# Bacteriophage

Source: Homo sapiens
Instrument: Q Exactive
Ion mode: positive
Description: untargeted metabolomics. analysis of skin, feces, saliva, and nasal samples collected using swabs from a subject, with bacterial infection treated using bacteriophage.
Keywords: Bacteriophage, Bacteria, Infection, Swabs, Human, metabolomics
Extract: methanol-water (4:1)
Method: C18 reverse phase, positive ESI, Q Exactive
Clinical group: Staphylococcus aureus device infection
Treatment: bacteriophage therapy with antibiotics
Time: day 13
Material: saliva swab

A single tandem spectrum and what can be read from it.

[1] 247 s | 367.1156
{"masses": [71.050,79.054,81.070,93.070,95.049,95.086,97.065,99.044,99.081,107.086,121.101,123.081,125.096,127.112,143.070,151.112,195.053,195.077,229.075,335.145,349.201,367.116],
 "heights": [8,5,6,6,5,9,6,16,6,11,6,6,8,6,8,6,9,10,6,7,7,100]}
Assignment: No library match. Tentative formulas, best first: C13H23N2O8S+ 0.08. Fragments with one fitting formula: 151.112 C10H15O+, 143.070 C7H11O3+, 127.112 C8H15O+, 125.096 C8H13O+, 123.081 C8H11O+, 121.101 C9H13+, 107.086 C8H11+, 99.081 C6H11O+, 99.044 C5H7O2+, 97.065 C6H9O+, 95.086 C7H11+, 95.049 C6H7O+, 93.070 C7H9+, 81.070 C6H9+, 79.054 C6H7+, 71.050 C4H7O+.
